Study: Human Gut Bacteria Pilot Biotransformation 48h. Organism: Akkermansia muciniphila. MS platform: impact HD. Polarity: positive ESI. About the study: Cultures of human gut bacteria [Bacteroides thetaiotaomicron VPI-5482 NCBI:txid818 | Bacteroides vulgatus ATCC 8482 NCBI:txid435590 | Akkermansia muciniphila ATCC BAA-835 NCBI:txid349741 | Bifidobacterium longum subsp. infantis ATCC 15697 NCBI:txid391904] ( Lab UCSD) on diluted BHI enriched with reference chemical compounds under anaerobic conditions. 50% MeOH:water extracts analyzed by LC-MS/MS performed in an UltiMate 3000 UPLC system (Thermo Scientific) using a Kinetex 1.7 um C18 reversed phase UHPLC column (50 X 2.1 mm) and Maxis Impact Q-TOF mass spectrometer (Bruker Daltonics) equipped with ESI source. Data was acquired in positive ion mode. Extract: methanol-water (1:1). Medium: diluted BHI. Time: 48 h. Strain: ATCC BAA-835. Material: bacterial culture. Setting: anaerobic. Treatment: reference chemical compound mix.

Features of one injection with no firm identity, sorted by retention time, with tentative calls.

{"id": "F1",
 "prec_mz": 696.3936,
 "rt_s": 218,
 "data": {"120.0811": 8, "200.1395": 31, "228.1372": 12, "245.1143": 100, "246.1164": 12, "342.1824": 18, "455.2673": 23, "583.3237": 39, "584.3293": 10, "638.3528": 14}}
By mass alone: 120.0811 C8H10N+.

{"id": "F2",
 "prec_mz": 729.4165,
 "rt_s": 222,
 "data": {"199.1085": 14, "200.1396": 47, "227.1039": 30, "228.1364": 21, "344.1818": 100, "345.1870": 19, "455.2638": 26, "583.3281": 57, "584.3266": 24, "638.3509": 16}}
Precursor loses C3H9NO2 to 638.3509.

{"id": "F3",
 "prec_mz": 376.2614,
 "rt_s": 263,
 "data": {"208.1458": [4, "C11H18N3O+"], "209.1282": 11, "218.1318": [7, "C14H18O2+•"], "274.1945": 3, "275.1743": 11, "292.2027": [28, "C16H26N3O2+"], "293.1888": [18, "C16H25N2O3+"], "294.1943": 3, "302.1882": [30, "C17H24N3O2+"], "376.2605": [100, "precursor"]}}
Likely CC(C)(C)C(=O)Nc1cc(NC(=O)C(C)(C)C)cc(NC(=O)C(C)(C)C)c1 (C21H33N3O3, [M+H]+). Class: Benzene and substituted derivatives.
Ranked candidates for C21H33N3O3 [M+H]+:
- CC(C)(C)C(=O)Nc1cc(NC(=O)C(C)(C)C)cc(NC(=O)C(C)(C)C)c1 70%
- not listed 30%

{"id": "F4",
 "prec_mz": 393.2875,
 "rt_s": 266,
 "data": {"107.9712": 6, "149.0244": [8, "C8H5O3+"], "195.1291": 5, "292.2024": [14, "C16H26N3O2+"], "302.1865": 16, "376.2612": [100, "C21H34N3O3+"], "377.2633": 32, "391.2476": 5}}
[M+NH4]+ of C21H33N3O3; best candidate, uncertain: CC(C)(C)C(=O)Nc1cc(NC(=O)C(C)(C)C)cc(NC(=O)C(C)(C)C)c1. Class: Benzene and substituted derivatives.
Ranked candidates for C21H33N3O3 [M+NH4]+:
- CC(C)(C)C(=O)Nc1cc(NC(=O)C(C)(C)C)cc(NC(=O)C(C)(C)C)c1 64%
- N-[3,5-bis(2-methylbutanoylamino)phenyl]-2-methylbutanamide, CCC(C)C(=O)Nc1cc(NC(=O)C(C)CC)cc(NC(=O)C(C)CC)c1 5%
- not listed 31%

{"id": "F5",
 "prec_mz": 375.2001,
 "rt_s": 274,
 "data": {"179.0537": [8, "C10H11OS+"], "195.0872": 7, "211.0796": [15, "C11H15O2S+"], "302.1319": 10, "319.1335": 8, "343.1739": [50, "C21H27O2S+"], "358.1959": [82, "C22H30O2S+•"], "359.2043": 19, "360.2013": 6, "375.1986": [100, "precursor"]}}
Best ion formula, uncertain: C22H31O3S+.
Ranked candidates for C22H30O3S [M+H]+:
- Cc1cc(S(=O)c2cc(C)c(O)c(C(C)(C)C)c2)cc(C(C)(C)C)c1O 24%
- Cc1cc(O)c(C(C)(C)C)cc1S(=O)c1cc(C(C)(C)C)c(O)cc1C 23%
- Cc1cc(O)cc(C(C)(C)C)c1S(=O)c1c(C)cc(O)cc1C(C)(C)C 4%
- not listed 49%

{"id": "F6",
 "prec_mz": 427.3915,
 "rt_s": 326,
 "data": {"324.3261": [100, "C21H42NO+"], "325.3288": 15}}
[M+H]+ of C25H50N2O3; a weak lead is carboxymethyl-dimethyl-[3-(octadecanoylamino)propyl]azanium, CCCCCCCCCCCCCCCCCC(=O)NCCC[N+](C)(C)CC(=O)[O-] or something close to it.
Ranked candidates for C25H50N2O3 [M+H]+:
- carboxymethyl-dimethyl-[3-(octadecanoylamino)propyl]azanium, CCCCCCCCCCCCCCCCCC(=O)NCCC[N+](C)(C)CC(=O)[O-] 50%
- not listed 50%

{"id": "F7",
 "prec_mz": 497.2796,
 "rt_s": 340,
 "data": {"441.2180": [29, "C20H33N4O5S+"], "442.2225": 7, "497.2794": [100, "precursor"]}}
[M+H]+ of C24H40N4O5S; best candidate, uncertain: Cc1c(C)c(S(=O)(=O)NC(N)=NCCCC(N)C(=O)OC(C)(C)C)c(C)c2c1OC(C)(C)CC2. A better scan would help confirm this.
Ranked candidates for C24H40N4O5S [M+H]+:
- Cc1c(C)c(S(=O)(=O)NC(N)=NCCCC(N)C(=O)OC(C)(C)C)c(C)c2c1OC(C)(C)CC2 59%
- not listed 41%

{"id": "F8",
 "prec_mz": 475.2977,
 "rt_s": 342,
 "data": {"251.0476": [91, "C12H12O4P+"], "252.0512": 13, "269.0585": 3, "307.1099": [100, "C16H20O4P+"], "308.1151": 16, "363.1734": [71, "C20H28O4P+"], "364.1785": 11, "419.2368": [6, "C24H36O4P+"]}}
Likely formula C28H43O4P ([M+H]+, ion C28H44O4P+). Class: Organic phosphoric acids and derivatives.
Ranked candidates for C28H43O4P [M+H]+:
- bis(2,4-ditert-butylphenyl) hydrogen phosphate, CC(C)(C)c1ccc(OP(=O)(O)Oc2ccc(C(C)(C)C)cc2C(C)(C)C)c(C(C)(C)C)c1 30%
- bis(2,6-ditert-butylphenyl) hydrogen phosphate, CC(C)(C)c1cccc(C(C)(C)C)c1OP(=O)(O)Oc1c(C(C)(C)C)cccc1C(C)(C)C 7%
- CC(C)(C)CC(C)(C)c1ccc(OP(=O)(O)Oc2ccc(C(C)(C)CC(C)(C)C)cc2)cc1 4%
- bis(3,5-ditert-butylphenyl) hydrogen phosphate, CC(C)(C)c1cc(OP(=O)(O)Oc2cc(C(C)(C)C)cc(C(C)(C)C)c2)cc(C(C)(C)C)c1 3%
- not listed 56%

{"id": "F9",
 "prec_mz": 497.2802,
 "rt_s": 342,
 "data": {"253.0602": [2, "C6H13N4O5S+"], "441.2174": [27, "C20H33N4O5S+"], "442.2170": 9, "497.2802": [100, "precursor"]}}
[M+H]+ of C24H40N4O5S; best candidate, uncertain: Cc1c(C)c(S(=O)(=O)NC(N)=NCCCC(N)C(=O)OC(C)(C)C)c(C)c2c1OC(C)(C)CC2. A better scan would help confirm this.
Ranked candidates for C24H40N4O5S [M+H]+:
- Cc1c(C)c(S(=O)(=O)NC(N)=NCCCC(N)C(=O)OC(C)(C)C)c(C)c2c1OC(C)(C)CC2 62%
- not listed 38%

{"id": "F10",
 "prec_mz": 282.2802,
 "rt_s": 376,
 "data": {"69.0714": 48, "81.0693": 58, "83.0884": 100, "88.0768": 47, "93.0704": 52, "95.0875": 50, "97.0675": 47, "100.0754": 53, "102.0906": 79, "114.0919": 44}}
The ion is C18H36NO+.

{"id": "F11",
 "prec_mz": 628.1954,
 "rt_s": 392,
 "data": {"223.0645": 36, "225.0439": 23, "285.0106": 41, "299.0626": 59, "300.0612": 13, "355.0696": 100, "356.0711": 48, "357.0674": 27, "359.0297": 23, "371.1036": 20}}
Reads as siloxane background ion.

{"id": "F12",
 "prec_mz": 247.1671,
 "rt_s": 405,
 "data": {"107.0606": [7, "C6H7N2+"], "107.9687": 8, "124.0875": [100, "C6H10N3+"], "125.0909": 11, "148.0865": 11, "154.0754": 5, "165.1166": 6}}
The ion is C12H19N6+. A better scan would help confirm this.

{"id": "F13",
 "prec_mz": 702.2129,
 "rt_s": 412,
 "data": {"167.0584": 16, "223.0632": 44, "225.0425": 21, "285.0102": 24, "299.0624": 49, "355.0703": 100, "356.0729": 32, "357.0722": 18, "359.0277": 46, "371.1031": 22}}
Reads as siloxane background ion.

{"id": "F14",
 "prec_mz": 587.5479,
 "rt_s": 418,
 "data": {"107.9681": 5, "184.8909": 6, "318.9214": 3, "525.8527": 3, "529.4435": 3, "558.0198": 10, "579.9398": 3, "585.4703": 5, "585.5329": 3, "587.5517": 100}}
Reads as inorganic or metal-containing ion. A better scan would help confirm this.

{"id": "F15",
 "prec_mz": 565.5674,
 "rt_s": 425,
 "data": {"184.8889": 14, "281.2979": [28, "C18H37N2+"], "282.2802": [100, "C18H36NO+"], "283.2824": 25, "299.3047": 31, "309.3289": [10, "C20H41N2+"], "310.3118": [94, "C20H40NO+"], "311.3163": 19, "327.3381": [28, "C20H43N2O+"], "565.5626": [10, "precursor"]}}
Likely N-[2-(hexadecanoylamino)ethyl]octadecanamide, CCCCCCCCCCCCCCCCCC(=O)NCCNC(=O)CCCCCCCCCCCCCCC or a close isomer (C36H72N2O2, [M+H]+).
Ranked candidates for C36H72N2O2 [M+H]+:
- N-[2-(hexadecanoylamino)ethyl]octadecanamide, CCCCCCCCCCCCCCCCCC(=O)NCCNC(=O)CCCCCCCCCCCCCCC 72%
- not listed 28%

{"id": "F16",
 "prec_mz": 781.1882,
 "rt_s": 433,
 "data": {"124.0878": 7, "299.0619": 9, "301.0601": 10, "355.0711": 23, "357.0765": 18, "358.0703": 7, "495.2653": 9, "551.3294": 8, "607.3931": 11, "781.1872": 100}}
Reads as siloxane background ion. A better scan would help confirm this.

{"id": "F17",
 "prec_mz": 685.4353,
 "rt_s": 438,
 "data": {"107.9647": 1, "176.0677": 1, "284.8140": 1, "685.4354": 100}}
Reads as siloxane background ion. A better scan would help confirm this.

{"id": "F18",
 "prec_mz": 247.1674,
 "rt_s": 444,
 "data": {"80.9455": 6, "107.0593": 10, "107.9669": 10, "124.0876": [100, "C6H10N3+"], "125.0912": 6, "148.0857": 20, "165.1120": 4}}
The ion is C12H19N6+. A better scan would help confirm this.

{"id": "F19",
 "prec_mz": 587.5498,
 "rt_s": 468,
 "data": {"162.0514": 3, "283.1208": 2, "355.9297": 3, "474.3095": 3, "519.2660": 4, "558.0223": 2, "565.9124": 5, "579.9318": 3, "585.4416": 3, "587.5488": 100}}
Reads as inorganic or metal-containing ion. A better scan would help confirm this.

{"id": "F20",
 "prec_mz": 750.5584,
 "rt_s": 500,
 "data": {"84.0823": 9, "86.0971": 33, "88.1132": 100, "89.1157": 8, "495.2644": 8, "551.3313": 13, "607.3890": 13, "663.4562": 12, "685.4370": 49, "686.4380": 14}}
By mass alone: 88.1132 C5H14N+, 86.0971 C5H12N+. Often a marker: 86.0971 (leucine or isoleucine immonium); isomers are possible.

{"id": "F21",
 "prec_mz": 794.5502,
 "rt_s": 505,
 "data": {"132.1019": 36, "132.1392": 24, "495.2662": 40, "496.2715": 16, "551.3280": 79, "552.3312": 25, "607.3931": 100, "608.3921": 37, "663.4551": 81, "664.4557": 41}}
By mass alone: 132.1392 C7H18NO+.

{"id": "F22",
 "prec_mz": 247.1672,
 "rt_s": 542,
 "data": {"124.0869": [100, "C6H10N3+"], "125.0882": 6, "148.0880": [16, "C8H10N3+"], "162.0163": 5, "162.0507": 13, "165.1117": 15}}
Best ion formula, uncertain: C12H19N6+.

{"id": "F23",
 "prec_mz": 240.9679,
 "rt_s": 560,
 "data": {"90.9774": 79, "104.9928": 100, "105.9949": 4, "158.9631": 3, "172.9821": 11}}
Probably not a sample metabolite as such: salt cluster ion, C4H5O6Na4+.

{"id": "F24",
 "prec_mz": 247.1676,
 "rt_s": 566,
 "data": {"83.0625": 5, "107.0599": [7, "C6H7N2+"], "124.0881": [100, "C6H10N3+"], "125.0899": 6, "148.0884": [29, "C8H10N3+"], "165.1140": [11, "C8H13N4+"]}}
Best ion formula, uncertain: C12H19N6+.

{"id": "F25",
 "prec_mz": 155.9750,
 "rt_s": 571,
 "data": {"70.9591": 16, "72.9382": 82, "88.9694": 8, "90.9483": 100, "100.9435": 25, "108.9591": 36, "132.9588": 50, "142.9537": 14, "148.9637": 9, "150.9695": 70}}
Reads as inorganic or metal-containing ion.

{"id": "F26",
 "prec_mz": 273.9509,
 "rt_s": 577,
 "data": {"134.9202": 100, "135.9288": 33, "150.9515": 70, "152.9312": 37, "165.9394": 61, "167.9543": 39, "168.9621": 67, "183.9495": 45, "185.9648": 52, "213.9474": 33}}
Reads as inorganic or metal-containing ion.

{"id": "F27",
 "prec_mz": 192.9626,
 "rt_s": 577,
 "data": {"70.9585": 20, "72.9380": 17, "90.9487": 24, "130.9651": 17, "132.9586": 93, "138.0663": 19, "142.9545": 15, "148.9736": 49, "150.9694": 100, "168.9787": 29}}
Reads as inorganic or metal-containing ion.

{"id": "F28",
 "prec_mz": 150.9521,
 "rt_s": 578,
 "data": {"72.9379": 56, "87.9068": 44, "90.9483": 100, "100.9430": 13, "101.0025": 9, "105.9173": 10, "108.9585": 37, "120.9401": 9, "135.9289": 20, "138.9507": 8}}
Reads as inorganic or metal-containing ion.

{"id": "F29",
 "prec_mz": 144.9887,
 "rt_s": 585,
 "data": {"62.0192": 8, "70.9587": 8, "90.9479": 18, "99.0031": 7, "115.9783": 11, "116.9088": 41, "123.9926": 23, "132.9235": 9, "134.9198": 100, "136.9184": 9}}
Reads as inorganic or metal-containing ion.

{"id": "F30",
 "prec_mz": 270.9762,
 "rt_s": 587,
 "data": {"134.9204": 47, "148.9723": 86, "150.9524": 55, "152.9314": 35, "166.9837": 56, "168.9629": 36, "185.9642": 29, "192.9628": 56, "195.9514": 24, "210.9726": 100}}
Reads as inorganic or metal-containing ion.

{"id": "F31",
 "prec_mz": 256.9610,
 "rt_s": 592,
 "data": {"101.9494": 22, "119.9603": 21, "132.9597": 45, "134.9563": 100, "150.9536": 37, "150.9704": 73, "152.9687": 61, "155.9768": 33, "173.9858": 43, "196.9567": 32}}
Reads as inorganic or metal-containing ion.

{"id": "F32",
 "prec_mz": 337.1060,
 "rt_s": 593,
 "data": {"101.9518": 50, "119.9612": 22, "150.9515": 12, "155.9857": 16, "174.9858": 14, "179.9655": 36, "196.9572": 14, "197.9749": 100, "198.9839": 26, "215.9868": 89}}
Unknown.
